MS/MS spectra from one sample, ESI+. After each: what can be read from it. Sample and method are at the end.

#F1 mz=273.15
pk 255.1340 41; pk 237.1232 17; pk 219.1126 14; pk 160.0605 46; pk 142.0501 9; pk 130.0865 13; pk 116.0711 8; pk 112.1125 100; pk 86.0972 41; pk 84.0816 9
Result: Fragments with one fitting formula: 112.1125 C7H14N+, 86.0972 C5H12N+, 84.0816 C5H10N+. Eluted at 2.6 min.

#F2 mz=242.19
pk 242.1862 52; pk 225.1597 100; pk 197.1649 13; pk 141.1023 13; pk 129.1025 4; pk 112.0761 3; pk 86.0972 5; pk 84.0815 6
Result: Fragments with one fitting formula: 86.0972 C5H12N+, 84.0815 C5H10N+. Eluted at 2.7 min.

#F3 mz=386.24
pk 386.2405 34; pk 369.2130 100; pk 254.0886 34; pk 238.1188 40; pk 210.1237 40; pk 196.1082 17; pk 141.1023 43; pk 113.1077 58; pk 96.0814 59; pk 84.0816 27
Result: Fragments with one fitting formula: 113.1077 C6H13N2+, 96.0814 C6H10N+, 84.0816 C5H10N+. Eluted at 2.4 min.

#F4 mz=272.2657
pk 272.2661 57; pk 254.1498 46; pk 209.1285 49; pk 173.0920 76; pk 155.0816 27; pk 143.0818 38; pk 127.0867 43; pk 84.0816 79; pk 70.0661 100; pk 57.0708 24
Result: Fragments with one fitting formula: 70.0661 C4H8N+, 57.0708 C4H9+. Eluted at 2.1 min.

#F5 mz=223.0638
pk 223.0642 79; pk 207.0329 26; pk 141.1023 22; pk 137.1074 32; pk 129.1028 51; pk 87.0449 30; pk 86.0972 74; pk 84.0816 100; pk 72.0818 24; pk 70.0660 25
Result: Reads as siloxane background ion. This scan alone may not settle the call. Eluted at 2.1 min.

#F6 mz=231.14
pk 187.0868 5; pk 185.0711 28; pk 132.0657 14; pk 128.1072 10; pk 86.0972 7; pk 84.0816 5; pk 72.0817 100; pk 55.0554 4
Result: Fragments with one fitting formula: 86.0972 C5H12N+, 72.0817 C4H10N+. Eluted at 2.4 min.

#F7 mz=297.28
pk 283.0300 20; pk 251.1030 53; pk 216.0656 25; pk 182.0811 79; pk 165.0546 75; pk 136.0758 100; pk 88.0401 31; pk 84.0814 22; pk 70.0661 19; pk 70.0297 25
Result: Fragments with one fitting formula: 88.0401 C3H6NO2+, 84.0814 C5H10N+, 70.0661 C4H8N+, 70.0297 C3H4NO+. Eluted at 2.1 min.

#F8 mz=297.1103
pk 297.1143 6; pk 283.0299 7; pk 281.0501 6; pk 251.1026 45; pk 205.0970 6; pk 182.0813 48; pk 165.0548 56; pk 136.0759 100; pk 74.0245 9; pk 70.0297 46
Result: Fragments with one fitting formula: 74.0245 C2H4NO2+, 70.0297 C3H4NO+. Eluted at 2.3 min.

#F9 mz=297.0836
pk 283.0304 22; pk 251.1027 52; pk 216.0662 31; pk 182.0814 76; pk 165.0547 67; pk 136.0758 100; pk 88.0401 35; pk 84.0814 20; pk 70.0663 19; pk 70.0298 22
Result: Fragments with one fitting formula: 88.0401 C3H6NO2+, 84.0814 C5H10N+, 70.0663 C4H8N+, 70.0298 C3H4NO+. Eluted at 2.1 min.

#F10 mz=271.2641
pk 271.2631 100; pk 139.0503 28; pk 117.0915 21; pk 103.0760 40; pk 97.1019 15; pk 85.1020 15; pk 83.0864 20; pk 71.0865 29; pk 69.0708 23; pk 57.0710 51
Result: Fragments with one fitting formula: 97.1019 C7H13+, 85.1020 C6H13+, 83.0864 C6H11+, 71.0865 C5H11+, 69.0708 C5H9+, 57.0710 C4H9+. Eluted at 2.1 min.

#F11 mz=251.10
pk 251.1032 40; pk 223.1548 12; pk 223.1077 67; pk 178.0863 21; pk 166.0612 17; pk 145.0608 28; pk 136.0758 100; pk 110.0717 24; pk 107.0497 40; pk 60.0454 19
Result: Fragments with one fitting formula: 60.0454 C2H6NO+. Eluted at 2.1 min.

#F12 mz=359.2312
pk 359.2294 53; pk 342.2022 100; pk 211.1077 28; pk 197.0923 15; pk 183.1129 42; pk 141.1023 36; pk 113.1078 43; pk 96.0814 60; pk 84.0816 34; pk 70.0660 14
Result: Fragments with one fitting formula: 113.1078 C6H13N2+, 96.0814 C6H10N+, 84.0816 C5H10N+, 70.0660 C4H8N+. Eluted at 2.4 min.

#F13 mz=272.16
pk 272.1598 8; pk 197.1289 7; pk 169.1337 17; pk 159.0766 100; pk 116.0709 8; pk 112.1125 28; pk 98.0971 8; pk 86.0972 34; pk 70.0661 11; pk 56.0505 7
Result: Fragments with one fitting formula: 116.0709 C5H10NO2+, 112.1125 C7H14N+, 98.0971 C6H12N+, 86.0972 C5H12N+, 70.0661 C4H8N+, 56.0505 C3H6N+. Eluted at 2.5 min.

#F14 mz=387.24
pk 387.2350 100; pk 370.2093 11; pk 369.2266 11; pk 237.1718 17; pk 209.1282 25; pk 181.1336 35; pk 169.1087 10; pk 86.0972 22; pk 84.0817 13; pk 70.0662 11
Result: Fragments with one fitting formula: 86.0972 C5H12N+, 84.0817 C5H10N+, 70.0662 C4H8N+. Eluted at 2.1 min.

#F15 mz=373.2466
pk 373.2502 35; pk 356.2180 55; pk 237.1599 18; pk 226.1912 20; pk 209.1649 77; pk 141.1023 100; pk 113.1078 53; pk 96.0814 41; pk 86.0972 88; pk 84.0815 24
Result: Fragments with one fitting formula: 113.1078 C6H13N2+, 96.0814 C6H10N+, 86.0972 C5H12N+, 84.0815 C5H10N+. Eluted at 2.1 min.

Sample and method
Sample origin: Streptomyces coelicolor
Instrument: Diones UltiMate 3000
Preparation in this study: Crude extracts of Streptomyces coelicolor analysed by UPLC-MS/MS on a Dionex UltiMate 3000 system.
Title: Streptomyces data August 2019
Tags: Streptomyces
